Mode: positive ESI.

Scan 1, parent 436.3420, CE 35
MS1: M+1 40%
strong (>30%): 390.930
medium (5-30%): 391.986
Best ion formula, uncertain: C26H46NO4+. Much of the strong signal is not assigned to this ion. Eluted at 2000 s.

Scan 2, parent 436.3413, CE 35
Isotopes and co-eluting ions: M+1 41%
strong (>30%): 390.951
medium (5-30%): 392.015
Best ion formula, uncertain: C26H46NO4+. Much of the strong signal is not assigned to this ion. Eluted at 2001 s.

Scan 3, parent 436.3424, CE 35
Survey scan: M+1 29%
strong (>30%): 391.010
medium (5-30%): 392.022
Best ion formula, uncertain: C26H46NO4+. Much of the strong signal is not assigned to this ion. Eluted at 2012 s.

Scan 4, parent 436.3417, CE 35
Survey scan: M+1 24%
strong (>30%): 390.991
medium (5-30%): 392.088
Best ion formula, uncertain: C26H46NO4+. Much of the strong signal is not assigned to this ion. Eluted at 2015 s.

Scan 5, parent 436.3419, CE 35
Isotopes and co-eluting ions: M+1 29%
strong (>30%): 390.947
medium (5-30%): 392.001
Best ion formula, uncertain: C26H46NO4+. Much of the strong signal is not assigned to this ion. Eluted at 2018 s.

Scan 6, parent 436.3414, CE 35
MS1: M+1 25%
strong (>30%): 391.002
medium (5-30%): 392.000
Best ion formula, uncertain: C26H46NO4+. Much of the strong signal is not assigned to this ion. Eluted at 2027 s.

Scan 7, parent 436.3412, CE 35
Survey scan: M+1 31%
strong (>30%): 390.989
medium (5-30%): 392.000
Best ion formula, uncertain: C26H46NO4+. Much of the strong signal is not assigned to this ion. Eluted at 2078 s.

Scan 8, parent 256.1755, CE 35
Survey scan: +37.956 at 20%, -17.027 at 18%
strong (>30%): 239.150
Best ion formula, uncertain: C11H22N5O2+. Eluted at 2655 s.
Peaks:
  239.150 C11H19N4O2+ loss of NH3

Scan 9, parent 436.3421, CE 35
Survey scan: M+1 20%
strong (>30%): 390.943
Best ion formula, uncertain: C26H46NO4+. Much of the strong signal is not assigned to this ion. Eluted at 2810 s.

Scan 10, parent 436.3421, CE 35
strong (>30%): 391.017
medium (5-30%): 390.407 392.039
Best ion formula, uncertain: C26H46NO4+. Much of the strong signal is not assigned to this ion. Eluted at 2811 s.

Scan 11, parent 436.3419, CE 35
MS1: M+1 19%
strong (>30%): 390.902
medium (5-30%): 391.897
Best ion formula, uncertain: C26H46NO4+. Much of the strong signal is not assigned to this ion. Eluted at 2818 s.

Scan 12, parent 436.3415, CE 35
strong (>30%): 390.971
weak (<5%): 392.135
Best ion formula, uncertain: C26H46NO4+. Much of the strong signal is not assigned to this ion. Eluted at 2820 s.

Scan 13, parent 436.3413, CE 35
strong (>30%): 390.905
Best ion formula, uncertain: C26H46NO4+. Much of the strong signal is not assigned to this ion. Eluted at 2833 s.

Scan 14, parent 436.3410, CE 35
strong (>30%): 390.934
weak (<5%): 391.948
Best ion formula, uncertain: C26H46NO4+. Much of the strong signal is not assigned to this ion. Eluted at 2834 s.

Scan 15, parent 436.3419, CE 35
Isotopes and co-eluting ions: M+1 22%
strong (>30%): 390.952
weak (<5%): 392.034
Best ion formula, uncertain: C26H46NO4+. Much of the strong signal is not assigned to this ion. Eluted at 2843 s.

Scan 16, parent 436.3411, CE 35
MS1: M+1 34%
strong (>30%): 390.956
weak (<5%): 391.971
Best ion formula, uncertain: C26H46NO4+. Much of the strong signal is not assigned to this ion. Eluted at 2849 s.

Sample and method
MS platform: LTQ-FT (Thermo Fisher Scientific)
Sample metadata: a blank or control run
Project: Lotus japonicus flower metabolite analysis
Accession: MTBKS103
